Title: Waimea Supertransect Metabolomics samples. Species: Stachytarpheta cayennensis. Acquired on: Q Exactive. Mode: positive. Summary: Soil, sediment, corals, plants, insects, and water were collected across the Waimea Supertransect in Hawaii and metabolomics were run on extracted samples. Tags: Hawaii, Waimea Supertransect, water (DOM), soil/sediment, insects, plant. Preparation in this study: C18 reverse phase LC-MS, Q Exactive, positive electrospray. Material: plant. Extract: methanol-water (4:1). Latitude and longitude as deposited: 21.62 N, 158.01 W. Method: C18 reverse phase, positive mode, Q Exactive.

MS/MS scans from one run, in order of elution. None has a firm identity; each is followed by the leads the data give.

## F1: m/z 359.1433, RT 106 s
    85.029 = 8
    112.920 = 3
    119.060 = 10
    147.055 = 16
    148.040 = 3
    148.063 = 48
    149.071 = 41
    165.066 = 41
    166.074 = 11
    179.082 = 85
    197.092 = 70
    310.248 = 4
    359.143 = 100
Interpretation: Losses from the precursor: C6H10O5 to 197.092, C6H12O6 to 179.082. Low-mass fragments fit 119.060 C7H7N2+, 85.029 C4H5O2+. Candidate ion formulas, none certain: C15H23N2O8+ 0.11.

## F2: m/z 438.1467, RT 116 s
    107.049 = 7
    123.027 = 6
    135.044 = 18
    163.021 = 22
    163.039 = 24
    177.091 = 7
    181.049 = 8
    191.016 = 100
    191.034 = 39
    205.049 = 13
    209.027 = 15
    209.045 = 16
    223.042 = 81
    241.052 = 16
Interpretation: Low-mass fragments fit 107.049 C7H7O+.

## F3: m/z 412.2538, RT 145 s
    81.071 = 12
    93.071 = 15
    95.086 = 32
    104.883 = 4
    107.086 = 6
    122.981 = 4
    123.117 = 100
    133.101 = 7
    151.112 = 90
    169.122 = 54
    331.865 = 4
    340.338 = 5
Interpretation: Candidate ion formulas, none certain: C18H38NO9+ 0.76. If right, neutral C18H34O9, [M+NH4]+. Assuming C18H38NO9+: fragments: 169.122 C10H17O2+, 151.112 C10H15O+, 133.101 C10H13+, 123.117 C9H15+, 107.086 C8H11+, 95.086 C7H11+, 93.071 C7H9+, 81.071 C6H9+.

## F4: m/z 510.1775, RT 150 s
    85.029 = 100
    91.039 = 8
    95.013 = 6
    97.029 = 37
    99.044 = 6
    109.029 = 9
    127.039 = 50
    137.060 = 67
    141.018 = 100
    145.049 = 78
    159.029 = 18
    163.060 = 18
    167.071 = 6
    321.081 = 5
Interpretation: Low-mass fragments fit 167.071 C9H11O3+, 159.029 C6H7O5+, 145.049 C6H9O4+, 141.018 C6H5O4+, 127.039 C6H7O3+, 109.029 C6H5O2+, 99.044 C5H7O2+, 97.029 C5H5O2+, 95.013 C5H3O2+, 91.039 C3H7O3+, 85.029 C4H5O2+.

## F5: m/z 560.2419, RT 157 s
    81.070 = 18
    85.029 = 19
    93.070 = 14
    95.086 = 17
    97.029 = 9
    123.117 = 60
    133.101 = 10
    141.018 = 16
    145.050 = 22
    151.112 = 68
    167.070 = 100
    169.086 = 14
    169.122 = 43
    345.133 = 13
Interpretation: Low-mass fragments fit 169.122 C10H17O2+, 151.112 C10H15O+, 145.050 C6H9O4+, 133.101 C10H13+, 123.117 C9H15+, 97.029 C5H5O2+, 95.086 C7H11+, 93.070 C7H9+, 85.029 C4H5O2+, 81.070 C6H9+.

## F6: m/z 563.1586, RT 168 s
    149.059 = 16 [C9H9O2+]
    159.044 = 27 [C10H7O2+]
    160.047 = 14
    161.061 = 9
    167.070 = 12 [C9H11O3+]
    177.055 = 39 [C10H9O3+]
    178.058 = 20
    179.059 = 9
    191.070 = 100 [C11H11O3+]
    192.073 = 59
    193.049 = 12 [C10H9O4+]
    193.075 = 28
    195.065 = 30 [C10H11O4+]
    196.069 = 17
Interpretation: The ion is C23H31O16+. This scan alone may not settle the call. (p = 0.93)

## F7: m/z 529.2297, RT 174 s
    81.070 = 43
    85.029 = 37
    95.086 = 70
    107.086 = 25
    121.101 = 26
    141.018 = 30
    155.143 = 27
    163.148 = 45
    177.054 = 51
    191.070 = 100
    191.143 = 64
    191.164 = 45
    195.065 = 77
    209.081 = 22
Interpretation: Low-mass fragments fit 163.148 C12H19+, 155.143 C10H19O+, 141.018 C6H5O4+, 121.101 C9H13+, 107.086 C8H11+, 95.086 C7H11+, 85.029 C4H5O2+, 81.070 C6H9+.

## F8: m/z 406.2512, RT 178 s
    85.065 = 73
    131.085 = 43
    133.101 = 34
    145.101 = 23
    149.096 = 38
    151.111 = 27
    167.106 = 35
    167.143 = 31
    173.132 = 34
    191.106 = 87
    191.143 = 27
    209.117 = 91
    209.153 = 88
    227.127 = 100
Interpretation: Low-mass fragments fit 173.132 C13H17+, 167.143 C11H19O+, 151.111 C10H15O+, 149.096 C10H13O+, 145.101 C11H13+, 133.101 C10H13+, 131.085 C10H11+, 85.065 C5H9O+.

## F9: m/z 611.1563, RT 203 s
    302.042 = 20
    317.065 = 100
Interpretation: Candidate ion formulas, none certain: C25H32NaO16+ 0.46.

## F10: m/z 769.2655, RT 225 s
    81.070 = 3 [C6H9+]
    95.011 = 6 [C3H4NaO2+]
    113.021 = 5 [C3H6NaO3+]
    127.039 = 3 [C6H7O3+]
    167.032 = 4 [C6H8NaO4+]
    185.042 = 15 [C6H10NaO5+]
    201.038 = 3
    203.053 = 6 [C6H12NaO6+]
    395.109 = 5
    410.136 = 10 [C23H22O7+•]
    429.473 = 3
    490.102 = 3
    760.853 = 4
    769.267 = 100 [C37H46NaO16+ (precursor)]
Interpretation: C37H46NaO16+; most likely C37H46O16 as [M+Na]+. No structure assigned. Class: Lignan glycosides. This scan alone may not settle the call. (p = 0.88)

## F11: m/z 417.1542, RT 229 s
    107.049 = 5 [C7H7O+]
    131.049 = 4
    145.065 = 6 [C10H9O+]
    163.075 = 3
    167.070 = 100 [C9H11O3+]
    173.060 = 19 [C11H9O2+]
    181.049 = 48 [C9H9O4+]
    191.070 = 16 [C11H11O3+]
    205.085 = 5
    233.081 = 9 [C13H13O4+]
    235.096 = 4
    387.143 = 11 [C21H23O7+ loss of CH2O]
    417.154 = 20 [C22H25O8+ (precursor)]
Interpretation: [M+H-H2O]+ of C22H26O9; best candidate, uncertain: Ciwujiatone, COc1cc(C(=O)C2COC(c3cc(OC)c(O)c(OC)c3)C2CO)cc(OC)c1O. (p = 0.59).
Chance of each structure for C22H26O9 [M+H-H2O]+: Ciwujiatone, COc1cc(C(=O)C2COC(c3cc(OC)c(O)c(OC)c3)C2CO)cc(OC)c1O, p=59%; COc1cc(C2OCC3C2COC3(O)c2cc(OC)c(O)c(OC)c2)cc(OC)c1O (in silico), p=3%; none of these, p=38%

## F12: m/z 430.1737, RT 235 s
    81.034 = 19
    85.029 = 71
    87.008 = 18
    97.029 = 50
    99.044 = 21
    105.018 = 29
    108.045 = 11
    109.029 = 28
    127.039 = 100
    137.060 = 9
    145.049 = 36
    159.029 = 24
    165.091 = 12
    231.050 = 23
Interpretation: Candidate ion formulas, none certain: C16H32NO10S+ 0.89. Assuming C16H32NO10S+: main product ions: 231.050 C9H11O7+, 165.091 C10H13O2+, 159.029 C6H7O5+, 145.049 C6H9O4+, 137.060 C8H9O2+, 127.039 C6H7O3+, 109.029 C6H5O2+, 105.018 C3H5O4+, 99.044 C5H7O2+, 97.029 C5H5O2+, 87.008 C3H3O3+, 85.029 C4H5O2+, 81.034 C5H5O+.

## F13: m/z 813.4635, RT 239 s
    85.029 = 100 [C4H5O2+]
    119.086 = 18 [C9H11+]
    129.055 = 35 [C6H9O3+]
    159.117 = 23 [C12H15+]
    173.132 = 30 [C13H17+]
    187.148 = 37 [C14H19+]
    189.164 = 30 [C14H21+]
    199.148 = 23 [C15H19+]
    201.163 = 21 [C15H21+]
    203.180 = 20 [C15H23+]
    235.169 = 23 [C15H23O2+]
    405.315 = 24 [C29H41O+]
    451.320 = 27 [C30H43O3+]
    469.330 = 20 [C30H45O4+]
Interpretation: Best ion formula, uncertain: C42H69O15+. Class: Prenol lipids. (p = 0.64)

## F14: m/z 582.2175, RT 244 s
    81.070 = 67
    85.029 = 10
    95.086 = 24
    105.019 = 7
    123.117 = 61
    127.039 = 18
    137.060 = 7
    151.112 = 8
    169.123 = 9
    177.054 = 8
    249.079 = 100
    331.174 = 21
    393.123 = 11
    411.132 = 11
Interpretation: Low-mass fragments fit 169.123 C10H17O2+, 151.112 C10H15O+, 127.039 C6H7O3+, 123.117 C9H15+, 105.019 C3H5O4+, 95.086 C7H11+, 85.029 C4H5O2+, 81.070 C6H9+.

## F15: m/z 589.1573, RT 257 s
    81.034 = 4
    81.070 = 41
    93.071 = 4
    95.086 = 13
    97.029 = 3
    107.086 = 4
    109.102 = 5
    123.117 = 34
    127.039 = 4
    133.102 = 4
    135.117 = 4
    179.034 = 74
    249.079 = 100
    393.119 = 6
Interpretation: Low-mass fragments fit 123.117 C9H15+, 95.086 C7H11+, 81.070 C6H9+.

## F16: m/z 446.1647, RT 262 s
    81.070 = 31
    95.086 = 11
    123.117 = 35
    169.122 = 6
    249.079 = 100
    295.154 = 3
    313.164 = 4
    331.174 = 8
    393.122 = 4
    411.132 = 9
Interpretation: Candidate ion formulas, none certain: C19H28NO11+ 0.78. If right, neutral C19H24O11, [M+NH4]+. Assuming C19H28NO11+: fragment formulas: 169.122 C10H17O2+, 123.117 C9H15+, 95.086 C7H11+, 81.070 C6H9+.

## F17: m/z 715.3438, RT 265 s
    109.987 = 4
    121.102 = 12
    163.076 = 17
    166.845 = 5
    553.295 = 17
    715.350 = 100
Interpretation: Low-mass fragments fit 121.102 C9H13+. Candidate ion formulas, none certain: C40H52NaO10+ 0.14.

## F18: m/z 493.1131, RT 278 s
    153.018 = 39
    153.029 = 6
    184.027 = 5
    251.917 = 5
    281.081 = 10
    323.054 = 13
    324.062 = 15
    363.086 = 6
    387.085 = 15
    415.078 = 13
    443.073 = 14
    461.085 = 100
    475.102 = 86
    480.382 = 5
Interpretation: The ion is C26H21O10+.

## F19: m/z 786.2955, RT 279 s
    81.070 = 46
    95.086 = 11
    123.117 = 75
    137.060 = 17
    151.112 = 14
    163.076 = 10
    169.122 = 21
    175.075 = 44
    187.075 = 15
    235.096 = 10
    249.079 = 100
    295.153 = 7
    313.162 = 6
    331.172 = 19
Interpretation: Low-mass fragments fit 151.112 C10H15O+, 123.117 C9H15+, 81.070 C6H9+.

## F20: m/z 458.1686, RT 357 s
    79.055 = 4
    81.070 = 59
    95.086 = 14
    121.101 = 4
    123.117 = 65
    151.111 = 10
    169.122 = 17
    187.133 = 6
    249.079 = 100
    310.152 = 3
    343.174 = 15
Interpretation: Low-mass fragments fit 169.122 C10H17O2+, 151.111 C10H15O+, 123.117 C9H15+, 95.086 C7H11+, 81.070 C6H9+. Candidate ion formulas, none certain: C20H29ClN3O7+ 0.09.

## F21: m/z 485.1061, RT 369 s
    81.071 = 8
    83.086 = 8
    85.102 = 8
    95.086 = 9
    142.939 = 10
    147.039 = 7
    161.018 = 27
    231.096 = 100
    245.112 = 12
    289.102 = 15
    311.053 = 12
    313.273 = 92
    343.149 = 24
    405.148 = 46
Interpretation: Low-mass fragments fit 95.086 C7H11+, 85.102 C6H13+, 83.086 C6H11+.

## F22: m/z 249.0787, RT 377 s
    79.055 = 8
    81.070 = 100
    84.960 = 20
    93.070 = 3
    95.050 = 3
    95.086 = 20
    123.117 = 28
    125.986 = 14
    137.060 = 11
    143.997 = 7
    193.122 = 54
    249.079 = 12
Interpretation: Low-mass fragments fit 123.117 C9H15+, 95.086 C7H11+, 81.070 C6H9+.
